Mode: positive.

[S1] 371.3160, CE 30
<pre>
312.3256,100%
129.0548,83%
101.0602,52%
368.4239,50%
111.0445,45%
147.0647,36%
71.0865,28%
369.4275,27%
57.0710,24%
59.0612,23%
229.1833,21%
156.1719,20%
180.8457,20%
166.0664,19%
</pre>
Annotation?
Ion formula C22H43O4+; adduct and structure open. A better scan would help confirm this. Much of the strong signal is not assigned to this ion. Retention time: 8.8 min.

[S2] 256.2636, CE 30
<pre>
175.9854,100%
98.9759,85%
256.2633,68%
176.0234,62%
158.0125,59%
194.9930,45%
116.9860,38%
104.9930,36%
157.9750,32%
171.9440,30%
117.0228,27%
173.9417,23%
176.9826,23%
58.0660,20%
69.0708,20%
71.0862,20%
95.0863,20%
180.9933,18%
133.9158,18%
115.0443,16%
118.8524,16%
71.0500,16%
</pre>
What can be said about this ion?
Ion formula probably C16H34NO+. The call may need more than this one scan. Much of the strong signal is not assigned to this ion. Retention time: 8.8 min.

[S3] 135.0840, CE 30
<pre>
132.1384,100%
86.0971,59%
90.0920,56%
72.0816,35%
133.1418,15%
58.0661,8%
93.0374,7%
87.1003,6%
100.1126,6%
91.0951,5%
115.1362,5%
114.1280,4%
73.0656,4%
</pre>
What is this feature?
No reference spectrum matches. No formula scored well. Retention time: 8.8 min.

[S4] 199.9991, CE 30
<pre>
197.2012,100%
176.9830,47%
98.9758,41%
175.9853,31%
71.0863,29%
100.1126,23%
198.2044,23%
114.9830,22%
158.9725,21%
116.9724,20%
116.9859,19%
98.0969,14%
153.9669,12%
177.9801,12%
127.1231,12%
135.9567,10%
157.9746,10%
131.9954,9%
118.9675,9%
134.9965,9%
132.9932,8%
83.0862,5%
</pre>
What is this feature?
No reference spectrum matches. No formula scored well. The spectrum may be mixed. Retention time: 8.8 min.

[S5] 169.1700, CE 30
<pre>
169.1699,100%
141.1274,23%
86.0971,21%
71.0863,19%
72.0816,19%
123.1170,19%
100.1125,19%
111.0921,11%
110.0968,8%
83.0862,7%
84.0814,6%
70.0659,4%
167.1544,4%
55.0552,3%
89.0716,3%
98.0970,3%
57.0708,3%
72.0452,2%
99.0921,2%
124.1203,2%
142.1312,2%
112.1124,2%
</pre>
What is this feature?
Ion formula probably C10H21N2+. Retention time: 8.8 min.
Annotated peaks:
  55.0552 = C4H7+ (C6H14N2 lost)
  57.0708 = C4H9+ (C6H12N2 lost)
  70.0659 = C4H8N+ (C6H13N lost)
  71.0863 = C5H11+ (C5H10N2 lost)
  72.0816 = C4H10N+ (C6H11N lost)
  83.0862 = C6H11+ (C4H10N2 lost)
  84.0814 = C5H10N+ (C5H11N lost)
  86.0971 = C5H12N+ (C5H9N lost)
  98.0970 = C6H12N+ (C4H9N lost)
  99.0921 = C5H11N2+ (C5H10 lost)
  100.1125 = C6H14N+ (C4H7N lost)
  110.0968 = C7H12N+ (C3H9N lost)
  111.0921 = C6H11N2+ (C4H10 lost)
  112.1124 = C7H14N+ (C3H7N lost)
  123.1170 = C9H15+ (CH6N2 lost)
  169.1699 = precursor

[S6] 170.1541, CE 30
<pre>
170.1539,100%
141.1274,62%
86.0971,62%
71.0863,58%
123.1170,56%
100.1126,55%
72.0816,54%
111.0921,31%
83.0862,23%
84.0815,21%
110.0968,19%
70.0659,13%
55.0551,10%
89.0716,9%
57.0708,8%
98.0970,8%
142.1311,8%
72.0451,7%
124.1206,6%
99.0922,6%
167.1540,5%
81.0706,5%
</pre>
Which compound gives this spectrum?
Likely formula C10H19NO ([M+H]+, ion C10H20NO+). Retention time: 8.8 min.
Annotated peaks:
  55.0551 = C4H7+ (C6H13NO lost)
  57.0708 = C4H9+ (C6H11NO lost)
  70.0659 = C4H8N+ (C6H12O lost)
  71.0863 = C5H11+ (C5H9NO lost)
  72.0451 = C3H6NO+ (C7H14 lost)
  72.0816 = C4H10N+ (C6H10O lost)
  81.0706 = C6H9+ (C4H11NO lost)
  83.0862 = C6H11+ (C4H9NO lost)
  84.0815 = C5H10N+ (C5H10O lost)
  86.0971 = C5H12N+ (C5H8O lost)
  98.0970 = C6H12N+ (C4H8O lost)
  100.1126 = C6H14N+ (C4H6O lost)
  110.0968 = C7H12N+ (C3H8O lost)
  123.1170 = C9H15+ (CH5NO lost)
  141.1274 = C9H17O+ (CH3N lost)
  170.1539 = precursor

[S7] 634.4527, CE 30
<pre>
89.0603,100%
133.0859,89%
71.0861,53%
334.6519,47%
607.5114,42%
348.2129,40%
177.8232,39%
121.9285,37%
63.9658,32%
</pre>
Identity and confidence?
Tentatively Nonoxynol-9, CCCCCCCCCc1ccc(OCCOCCOCCOCCOCCOCCOCCOCCOCCO)cc1 (C33H60O10, [M+NH4]+). Retention time: 8.8 min.
Annotated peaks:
  71.0861 = C5H11+
  89.0603 = C4H9O2+
  133.0859 = C6H13O3+
Structure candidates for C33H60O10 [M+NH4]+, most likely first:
  69% Nonoxynol-9, CCCCCCCCCc1ccc(OCCOCCOCCOCCOCCOCCOCCOCCOCCO)cc1
  31% none of these

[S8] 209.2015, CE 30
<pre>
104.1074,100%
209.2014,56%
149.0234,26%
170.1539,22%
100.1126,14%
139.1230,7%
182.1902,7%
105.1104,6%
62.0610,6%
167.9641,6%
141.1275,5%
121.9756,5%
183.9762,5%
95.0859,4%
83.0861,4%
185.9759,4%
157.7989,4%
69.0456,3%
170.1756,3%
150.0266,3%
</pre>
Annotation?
Ion formula probably C13H25N2+. The call may need more than this one scan. Much of the strong signal is not assigned to this ion. Retention time: 8.8 min.

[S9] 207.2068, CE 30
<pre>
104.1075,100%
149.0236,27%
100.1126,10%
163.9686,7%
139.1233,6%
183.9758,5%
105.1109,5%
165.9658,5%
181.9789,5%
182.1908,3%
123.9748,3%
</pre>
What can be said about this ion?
Possibly a dimer of the ion at 104.1075. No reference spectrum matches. No formula scored well. Small ions: 104.1075 C5H14NO+. Commonly read as 104.1075 (choline), though other structures fit. Retention time: 8.8 min.

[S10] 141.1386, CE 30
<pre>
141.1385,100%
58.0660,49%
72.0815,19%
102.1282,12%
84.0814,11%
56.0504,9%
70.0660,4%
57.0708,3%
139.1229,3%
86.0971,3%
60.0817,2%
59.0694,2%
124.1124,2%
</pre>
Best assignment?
Likely formula C8H16N2 ([M+H]+, ion C8H17N2+). Retention time: 8.8 min.
Annotated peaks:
  56.0504 = C3H6N+ (C5H11N lost)
  57.0708 = C4H9+ (C4H8N2 lost)
  58.0660 = C3H8N+ (C5H9N lost)
  60.0817 = C3H10N+ (C5H7N lost)
  70.0660 = C4H8N+ (C4H9N lost)
  72.0815 = C4H10N+ (C4H7N lost)
  84.0814 = C5H10N+ (C3H7N lost)
  86.0971 = C5H12N+ (C3H5N lost)
  102.1282 = C6H16N+ (C2HN lost)
  141.1385 = precursor

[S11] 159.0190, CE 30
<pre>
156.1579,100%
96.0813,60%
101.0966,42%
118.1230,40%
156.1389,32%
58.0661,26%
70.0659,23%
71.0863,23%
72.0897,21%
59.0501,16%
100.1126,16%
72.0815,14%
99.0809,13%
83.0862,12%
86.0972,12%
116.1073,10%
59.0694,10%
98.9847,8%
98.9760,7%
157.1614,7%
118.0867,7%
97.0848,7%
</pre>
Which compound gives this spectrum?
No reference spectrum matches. No formula scored well. The spectrum may be mixed. Retention time: 8.8 min.

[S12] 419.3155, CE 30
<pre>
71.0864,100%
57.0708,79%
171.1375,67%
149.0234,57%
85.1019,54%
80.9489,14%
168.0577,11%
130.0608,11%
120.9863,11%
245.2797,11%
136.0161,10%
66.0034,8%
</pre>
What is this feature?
Likely formula C26H42O4 ([M+H]+, ion C26H43O4+). Retention time: 8.8 min.
Annotated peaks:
  57.0708 = C4H9+
  71.0864 = C5H11+
  85.1019 = C6H13+
  149.0234 = C8H5O3+
  168.0577 = C12H8O+•
Structure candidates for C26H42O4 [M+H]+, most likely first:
  30% Diisononyl phthalate, CC(C)CCCCCCOC(=O)c1ccccc1C(=O)OCCCCCCC(C)C
  8% Bis(3,5,5-trimethylhexyl) phthalate, CC(CCOC(=O)c1ccccc1C(=O)OCCC(C)CC(C)(C)C)CC(C)(C)C
  6% Maxacalcitol, C=C1C(=CC=C2CCCC3(C)C2CCC3C(C)OCCC(C)(C)O)CC(O)CC1O
  4% bis(2,4-dimethylheptyl) benzene-1,2-dicarboxylate, CCCC(C)CC(C)COC(=O)c1ccccc1C(=O)OCC(C)CC(C)CCC
  3% CC(C)CCCCCCCOC(=O)c1ccccc1C(=O)OCCCCCC(C)C
  49% none of these

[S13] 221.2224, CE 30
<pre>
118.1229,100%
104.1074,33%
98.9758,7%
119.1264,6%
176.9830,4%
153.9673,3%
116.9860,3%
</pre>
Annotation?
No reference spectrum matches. No formula scored well. Small ions: 118.1229 C6H16NO+, 104.1074 C5H14NO+. Commonly read as 104.1074 (choline), though other structures fit. Retention time: 8.8 min.

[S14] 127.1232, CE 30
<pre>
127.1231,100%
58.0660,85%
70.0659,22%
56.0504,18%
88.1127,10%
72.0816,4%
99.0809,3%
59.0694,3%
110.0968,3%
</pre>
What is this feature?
Likely formula C7H14N2 ([M+H]+, ion C7H15N2+). Retention time: 8.8 min.
Annotated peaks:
  56.0504 = C3H6N+ (C4H9N lost)
  58.0660 = C3H8N+ (C4H7N lost)
  70.0659 = C4H8N+ (C3H7N lost)
  72.0816 = C4H10N+ (C3H5N lost)
  88.1127 = C5H14N+ (C2HN lost)
  127.1231 = precursor

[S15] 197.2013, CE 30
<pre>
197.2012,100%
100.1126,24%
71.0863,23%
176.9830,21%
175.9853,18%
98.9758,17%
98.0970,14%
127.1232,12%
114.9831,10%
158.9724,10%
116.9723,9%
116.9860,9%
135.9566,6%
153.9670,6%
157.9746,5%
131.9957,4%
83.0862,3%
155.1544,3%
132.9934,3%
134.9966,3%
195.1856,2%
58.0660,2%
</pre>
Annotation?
Ion formula probably C12H25N2+. The call may need more than this one scan. Retention time: 8.8 min.

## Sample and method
Organism or sample type: Homo sapiens
Instrument: Thermo Q Exactive Orbitrap
Sample metadata: material: cultured cells; strain: mobilized peripheral blood CD34+ cells; chromatography: Reversed phase; ACQUITY UPLC HSS T3 (150 x 2.1mm,1.8um); group: mPB-CD34+
Project: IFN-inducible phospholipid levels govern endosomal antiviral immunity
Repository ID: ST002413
